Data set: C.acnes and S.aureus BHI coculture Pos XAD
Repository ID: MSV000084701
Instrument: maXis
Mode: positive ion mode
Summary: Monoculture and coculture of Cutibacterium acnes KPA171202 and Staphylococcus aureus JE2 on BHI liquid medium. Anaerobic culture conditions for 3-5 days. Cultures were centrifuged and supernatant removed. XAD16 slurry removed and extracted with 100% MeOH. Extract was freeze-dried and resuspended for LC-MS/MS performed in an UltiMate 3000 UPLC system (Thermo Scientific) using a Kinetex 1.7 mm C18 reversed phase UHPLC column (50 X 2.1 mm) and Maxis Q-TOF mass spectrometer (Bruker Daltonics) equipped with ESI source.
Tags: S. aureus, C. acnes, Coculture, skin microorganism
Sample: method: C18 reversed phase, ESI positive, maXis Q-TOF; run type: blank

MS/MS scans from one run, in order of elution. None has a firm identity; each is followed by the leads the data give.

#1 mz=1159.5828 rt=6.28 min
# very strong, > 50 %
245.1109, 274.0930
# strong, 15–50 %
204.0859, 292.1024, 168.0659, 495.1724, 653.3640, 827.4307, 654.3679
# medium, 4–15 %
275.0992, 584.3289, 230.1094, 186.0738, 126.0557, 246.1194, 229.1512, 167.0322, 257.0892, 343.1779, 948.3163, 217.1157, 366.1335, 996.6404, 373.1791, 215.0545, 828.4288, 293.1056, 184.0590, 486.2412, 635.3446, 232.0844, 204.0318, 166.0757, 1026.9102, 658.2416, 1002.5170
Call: Tentative composition C52H91N2O26+. (p = 0.58)

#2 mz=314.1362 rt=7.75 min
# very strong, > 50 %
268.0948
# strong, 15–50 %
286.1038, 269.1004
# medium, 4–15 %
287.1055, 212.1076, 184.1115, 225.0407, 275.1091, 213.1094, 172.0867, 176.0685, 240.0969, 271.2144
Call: Mass differences fit C2H4 to 286.1038, C2H6O to 268.0948. [M+H]+ of C18H19NO4, probably Coumarin 314, CCOC(=O)c1cc2cc3c4c(c2oc1=O)CCCN4CCC3. A better scan would help confirm this. (p = 0.76).
Ranked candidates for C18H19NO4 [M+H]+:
Coumarin 314, CCOC(=O)c1cc2cc3c4c(c2oc1=O)CCCN4CCC3, p=0.76
other, p=0.24

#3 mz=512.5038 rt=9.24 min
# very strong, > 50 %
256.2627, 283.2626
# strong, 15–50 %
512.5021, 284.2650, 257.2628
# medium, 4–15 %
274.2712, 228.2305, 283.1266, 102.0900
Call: Tentative composition C32H66NO3+. A better scan would help confirm this. (p = 0.85)

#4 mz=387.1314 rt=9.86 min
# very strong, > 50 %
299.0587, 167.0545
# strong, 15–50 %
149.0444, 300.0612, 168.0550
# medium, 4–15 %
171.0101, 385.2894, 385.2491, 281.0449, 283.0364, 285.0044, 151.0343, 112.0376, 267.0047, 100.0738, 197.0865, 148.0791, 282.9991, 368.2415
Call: Likely siloxane background ion. (p = 0.95)

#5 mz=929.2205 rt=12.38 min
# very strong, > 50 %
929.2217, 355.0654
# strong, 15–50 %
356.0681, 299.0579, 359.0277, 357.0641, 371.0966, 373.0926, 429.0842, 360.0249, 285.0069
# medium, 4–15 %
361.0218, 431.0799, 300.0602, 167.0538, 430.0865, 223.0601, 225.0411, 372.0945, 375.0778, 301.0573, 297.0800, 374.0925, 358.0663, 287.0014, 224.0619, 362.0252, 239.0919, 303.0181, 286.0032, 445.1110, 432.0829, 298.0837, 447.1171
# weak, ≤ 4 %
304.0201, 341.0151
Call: Likely siloxane background ion. (p = 0.95)

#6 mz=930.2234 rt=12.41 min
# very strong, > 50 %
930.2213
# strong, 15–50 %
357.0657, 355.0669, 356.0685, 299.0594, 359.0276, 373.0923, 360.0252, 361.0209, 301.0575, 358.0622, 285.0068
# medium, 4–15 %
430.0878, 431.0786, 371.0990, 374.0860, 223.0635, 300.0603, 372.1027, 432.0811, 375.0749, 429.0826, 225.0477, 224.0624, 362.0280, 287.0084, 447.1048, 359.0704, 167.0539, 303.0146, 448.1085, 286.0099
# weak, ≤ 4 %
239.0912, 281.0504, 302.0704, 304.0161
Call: Likely siloxane background ion. A better scan would help confirm this. (p = 0.93)
